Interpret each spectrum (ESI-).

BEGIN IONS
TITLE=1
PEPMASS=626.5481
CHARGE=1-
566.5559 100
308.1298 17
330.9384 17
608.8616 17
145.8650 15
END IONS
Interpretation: Reads as inorganic or metal-containing ion. Estimated probability 0.65. It comes off at 6.3 min. CE 30.

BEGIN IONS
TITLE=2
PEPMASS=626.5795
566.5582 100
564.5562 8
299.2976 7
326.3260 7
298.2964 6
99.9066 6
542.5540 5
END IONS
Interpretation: Reads as inorganic or metal-containing ion. Estimated probability 0.80. The spectrum may be mixed. It comes off at 6.4 min. CE 30.

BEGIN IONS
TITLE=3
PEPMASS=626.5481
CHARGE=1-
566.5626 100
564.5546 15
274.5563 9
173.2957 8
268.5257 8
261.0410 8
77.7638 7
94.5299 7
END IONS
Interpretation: Reads as inorganic or metal-containing ion. A better scan would help confirm this. Estimated probability 0.78. It comes off at 6.4 min. CE 30.

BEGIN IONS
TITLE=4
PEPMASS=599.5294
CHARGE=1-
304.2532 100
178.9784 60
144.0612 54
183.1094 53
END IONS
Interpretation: The ion is C36H72ClN2O2-. Another ion of the same compound would help confirm this. It comes off at 6.4 min. CE 30.

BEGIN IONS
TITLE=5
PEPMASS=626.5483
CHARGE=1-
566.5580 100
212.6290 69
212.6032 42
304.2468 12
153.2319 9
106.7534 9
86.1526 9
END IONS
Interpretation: Reads as inorganic or metal-containing ion. Estimated probability 0.80. It comes off at 6.4 min. CE 30.

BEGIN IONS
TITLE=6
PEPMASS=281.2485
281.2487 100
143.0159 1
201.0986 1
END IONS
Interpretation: The ion is C18H33O2-. Possibly formed in the source. It comes off at 6.4 min. CE 30.

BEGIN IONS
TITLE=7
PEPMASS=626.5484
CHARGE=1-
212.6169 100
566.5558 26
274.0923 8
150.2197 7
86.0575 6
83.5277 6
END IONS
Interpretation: Reads as inorganic or metal-containing ion. A better scan would help confirm this. Estimated probability 0.78. It comes off at 6.5 min. CE 30.

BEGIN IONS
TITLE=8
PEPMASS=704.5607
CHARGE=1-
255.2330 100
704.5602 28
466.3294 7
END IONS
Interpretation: Likely formula C39H80NO7P ([M-H]-, ion C39H79NO7P-). Likely class: Glycerophospholipids. Estimated probability 0.98. It comes off at 6.5 min. CE 30.
Peak assignments: 255.2330 C16H31O2-; 466.3294 C23H49NO6P-; 704.5602 precursor

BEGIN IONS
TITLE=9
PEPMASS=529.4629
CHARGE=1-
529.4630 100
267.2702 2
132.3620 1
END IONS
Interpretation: [M-H]- of C35H62O3; a weak lead is Irganox 1076, CCCCCCCCCCCCCCCCCCOC(=O)CCc1cc(C(C)(C)C)c(O)c(C(C)(C)C)c1 or something close to it. Likely class: Fatty Acyls. A better scan would help confirm this. Estimated probability 0.68. It comes off at 6.6 min. CE 30.
Peak assignments: 267.2702 C18H35O-; 529.4630 precursor
Ranked candidates for C35H62O3 [M-H]-: Irganox 1076, CCCCCCCCCCCCCCCCCCOC(=O)CCc1cc(C(C)(C)C)c(O)c(C(C)(C)C)c1 (0.27); octadecyl 3-(2,3-ditert-butyl-4-hydroxyphenyl)propanoate, CCCCCCCCCCCCCCCCCCOC(=O)CCc1ccc(O)c(C(C)(C)C)c1C(C)(C)C (0.06); octadecyl 3-(2,6-ditert-butyl-4-hydroxyphenyl)propanoate, CCCCCCCCCCCCCCCCCCOC(=O)CCc1c(C(C)(C)C)cc(O)cc1C(C)(C)C (0.05); CCCCCCCCCCCC(CCCCCC)OC(=O)CCc1cc(C(C)(C)C)c(O)c(C(C)(C)C)c1 (0.03); octadecyl 3-(2,5-ditert-butyl-4-hydroxyphenyl)propanoate, CCCCCCCCCCCCCCCCCCOC(=O)CCc1cc(C(C)(C)C)c(O)cc1C(C)(C)C (0.03); none of these (0.56)

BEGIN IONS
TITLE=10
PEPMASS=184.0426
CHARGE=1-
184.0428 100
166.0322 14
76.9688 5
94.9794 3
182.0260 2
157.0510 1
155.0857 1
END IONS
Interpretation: Losses from the precursor: H2O to 166.0322. No formula scored well. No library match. It comes off at 6.6 min. CE 30.

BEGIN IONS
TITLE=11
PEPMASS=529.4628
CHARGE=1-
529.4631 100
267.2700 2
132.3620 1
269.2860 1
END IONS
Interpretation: The ion is C35H61O3-. It comes off at 6.7 min. CE 30.

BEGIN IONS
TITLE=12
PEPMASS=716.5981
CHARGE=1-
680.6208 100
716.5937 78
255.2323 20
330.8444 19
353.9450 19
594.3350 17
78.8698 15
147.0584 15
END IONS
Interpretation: Losses from the precursor: HCl to 680.6208. Ranked ion formulas (unconfirmed): C42H83ClNO5- 0.22. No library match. It comes off at 6.7 min. CE 30.

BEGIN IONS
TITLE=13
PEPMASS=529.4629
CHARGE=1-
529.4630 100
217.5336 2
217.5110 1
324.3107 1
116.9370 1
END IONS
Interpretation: The ion is C35H61O3-. A better scan would help confirm this. It comes off at 6.7 min. CE 30.

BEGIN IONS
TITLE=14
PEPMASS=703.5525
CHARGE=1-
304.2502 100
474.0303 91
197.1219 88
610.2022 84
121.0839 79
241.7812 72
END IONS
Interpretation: Tentative composition C43H75O7-. A better scan would help confirm this. Much of the strong signal is not assigned to this ion. It comes off at 6.7 min. CE 30.

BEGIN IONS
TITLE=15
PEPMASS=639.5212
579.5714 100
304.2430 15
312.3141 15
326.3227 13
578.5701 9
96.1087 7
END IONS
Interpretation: Reads as inorganic or metal-containing ion. Estimated probability 0.80. It comes off at 6.7 min. CE 30.

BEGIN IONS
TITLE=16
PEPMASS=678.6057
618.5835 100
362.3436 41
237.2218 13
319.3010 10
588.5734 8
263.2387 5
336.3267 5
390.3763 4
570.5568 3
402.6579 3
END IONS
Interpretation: Tentatively the lipid Cer 40:2;O2 (C40H77NO3, [M+CH3COO]-). Estimated probability 0.59. It comes off at 6.8 min. CE 30.
Peak assignments: 237.2218 C16H29O-; 263.2387 C18H31O-; 319.3010 C22H39O-; 336.3267 C22H42NO-; 362.3436 C24H44NO-; 588.5734 C39H74NO2- loss of C3H6O3; 618.5835 C40H76NO3- loss of C2H4O2

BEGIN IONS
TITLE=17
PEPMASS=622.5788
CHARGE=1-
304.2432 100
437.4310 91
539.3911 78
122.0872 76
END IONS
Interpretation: Tentative composition C39H76NO4-. Much of the strong signal is not assigned to this ion. It comes off at 6.9 min. CE 30.

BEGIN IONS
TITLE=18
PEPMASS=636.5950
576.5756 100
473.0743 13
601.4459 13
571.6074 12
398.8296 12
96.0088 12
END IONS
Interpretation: Tentative composition C40H78NO4-. A better scan would help confirm this. It comes off at 6.9 min. CE 30.

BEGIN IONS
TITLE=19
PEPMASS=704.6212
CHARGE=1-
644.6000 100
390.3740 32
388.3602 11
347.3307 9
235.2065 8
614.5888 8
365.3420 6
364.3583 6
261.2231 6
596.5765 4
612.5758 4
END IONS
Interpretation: Tentatively the lipid Cer 42:3;O2 (C42H79NO3, [M+CH3COO]-). Estimated probability 0.61. It comes off at 6.9 min. CE 30.
Peak assignments: 235.2065 C16H27O-; 261.2231 C18H29O-; 364.3583 C24H46NO-; 365.3420 C24H45O2-; 390.3740 C26H48NO-; 596.5765 C41H74NO-; 614.5888 C41H76NO2- loss of C3H6O3; 644.6000 C42H78NO3- loss of C2H4O2

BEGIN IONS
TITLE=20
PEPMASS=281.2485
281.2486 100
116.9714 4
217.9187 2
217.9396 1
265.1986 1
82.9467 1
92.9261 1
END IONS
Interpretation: The ion is C18H33O2-. Possibly formed in the source. It comes off at 6.9 min. CE 30.

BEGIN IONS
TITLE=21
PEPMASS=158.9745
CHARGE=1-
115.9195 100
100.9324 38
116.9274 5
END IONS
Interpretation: Reads as inorganic or metal-containing ion. Estimated probability 0.80. It comes off at 7.0 min. CE 30.

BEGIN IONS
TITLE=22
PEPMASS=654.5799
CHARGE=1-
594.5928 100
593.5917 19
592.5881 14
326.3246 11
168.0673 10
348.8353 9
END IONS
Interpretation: Reads as inorganic or metal-containing ion. Estimated probability 0.80. It comes off at 7.1 min. CE 30.

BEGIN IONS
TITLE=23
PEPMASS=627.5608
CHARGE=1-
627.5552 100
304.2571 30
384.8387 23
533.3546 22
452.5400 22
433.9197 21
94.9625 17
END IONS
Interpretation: Reads as inorganic or metal-containing ion. Estimated probability 0.65. It comes off at 7.1 min. CE 30.

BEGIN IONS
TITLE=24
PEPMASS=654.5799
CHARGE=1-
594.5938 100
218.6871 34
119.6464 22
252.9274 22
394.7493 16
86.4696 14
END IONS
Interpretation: Reads as inorganic or metal-containing ion. A better scan would help confirm this. Estimated probability 0.78. It comes off at 7.1 min. CE 30.

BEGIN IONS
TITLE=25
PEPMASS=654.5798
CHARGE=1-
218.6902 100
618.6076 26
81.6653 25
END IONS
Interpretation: Reads as inorganic or metal-containing ion. A better scan would help confirm this. Estimated probability 0.78. It comes off at 7.1 min. CE 30.

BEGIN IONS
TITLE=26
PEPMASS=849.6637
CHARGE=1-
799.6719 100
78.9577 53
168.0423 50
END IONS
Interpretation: Tentative composition C47H95ClN2O6P-. A better scan would help confirm this. It comes off at 7.2 min. CE 30.

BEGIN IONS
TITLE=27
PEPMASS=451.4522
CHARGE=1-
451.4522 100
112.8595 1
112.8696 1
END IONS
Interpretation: Tentative composition C30H59O2-. It comes off at 7.2 min. CE 30.

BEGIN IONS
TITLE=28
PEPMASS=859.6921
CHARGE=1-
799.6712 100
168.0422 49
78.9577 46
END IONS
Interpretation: Likely formula C47H95N2O6P ([M+HCOO]-, ion C48H96N2O8P-). Estimated probability 0.88. It comes off at 7.2 min. CE 30.
Peak assignments: 168.0422 C4H11NO4P-; 799.6712 C46H92N2O6P- loss of C2H4O2

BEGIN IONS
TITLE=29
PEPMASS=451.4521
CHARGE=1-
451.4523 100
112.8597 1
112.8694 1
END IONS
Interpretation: Tentative composition C30H59O2-. It comes off at 7.3 min. CE 30.

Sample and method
Species: Homo sapiens
Mass spectrometer: Thermo Q Exactive HF hybrid Orbitrap
Material: iPSC-derived cardiomyocytes
Method: reversed phase C18, negative mode
Treatment: fatty acid supplementation
Genotype: HADHA mutant
Mass range: lowmz
Time: 6 days
Dataset: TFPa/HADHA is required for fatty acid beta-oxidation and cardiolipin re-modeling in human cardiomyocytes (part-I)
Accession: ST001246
